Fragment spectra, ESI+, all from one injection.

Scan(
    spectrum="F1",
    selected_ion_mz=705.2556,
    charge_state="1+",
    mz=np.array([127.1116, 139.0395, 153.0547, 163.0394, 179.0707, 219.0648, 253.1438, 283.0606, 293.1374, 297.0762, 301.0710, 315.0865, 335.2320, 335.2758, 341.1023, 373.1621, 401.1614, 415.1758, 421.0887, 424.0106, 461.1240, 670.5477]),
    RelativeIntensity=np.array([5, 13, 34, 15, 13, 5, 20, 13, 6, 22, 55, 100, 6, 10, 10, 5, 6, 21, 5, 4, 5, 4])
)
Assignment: Best ion formula, uncertain: C38H41O13+. Retention time: 6.5 min.
Fragment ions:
m/z 127.1116 C8H15O+
m/z 139.0395 C7H7O3+
m/z 153.0547 C8H9O3+
m/z 163.0394 C9H7O3+
m/z 179.0707 C10H11O3+
m/z 219.0648 C12H11O4+
m/z 253.1438 C14H21O4+
m/z 283.0606 C16H11O5+
m/z 293.1374 C16H21O5+
m/z 297.0762 C17H13O5+
m/z 301.0710 C16H13O6+
m/z 315.0865 C17H15O6+
m/z 341.1023 C19H17O6+
m/z 401.1614 C22H25O7+
m/z 415.1758 C23H27O7+
m/z 461.1240 C26H21O8+

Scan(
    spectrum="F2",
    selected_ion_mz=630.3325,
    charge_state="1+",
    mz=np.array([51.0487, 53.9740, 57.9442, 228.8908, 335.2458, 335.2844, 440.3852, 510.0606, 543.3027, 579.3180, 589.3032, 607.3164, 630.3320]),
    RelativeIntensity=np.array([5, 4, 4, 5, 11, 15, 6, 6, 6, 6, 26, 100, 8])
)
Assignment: Best ion formula, uncertain: C33H50NaO10+. The selected precursor is its M+1 isotope peak. Retention time: 6.7 min.

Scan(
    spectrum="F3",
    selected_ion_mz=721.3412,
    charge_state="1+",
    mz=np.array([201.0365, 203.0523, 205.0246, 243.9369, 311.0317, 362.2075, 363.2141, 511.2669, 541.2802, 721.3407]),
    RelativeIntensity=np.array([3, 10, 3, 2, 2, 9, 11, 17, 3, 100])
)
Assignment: Best ion formula, uncertain: C35H54NaO14+. Retention time: 7.5 min.
Fragment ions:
m/z 201.0365 C6H10NaO6+
m/z 203.0523 C6H12NaO6+
m/z 363.2141 C19H32NaO5+
m/z 511.2669 C28H40NaO7+
m/z 541.2802 C29H42NaO8+
m/z 721.3407 C35H54NaO14+ precursor

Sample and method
Organism or sample type: Quercus muehlenbergii
Acquired on: Orbitrap Fusion
Study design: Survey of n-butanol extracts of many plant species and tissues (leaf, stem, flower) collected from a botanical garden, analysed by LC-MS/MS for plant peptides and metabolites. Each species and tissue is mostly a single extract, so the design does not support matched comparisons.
Setting: botanical garden, adult live plants
Material: stem
Study: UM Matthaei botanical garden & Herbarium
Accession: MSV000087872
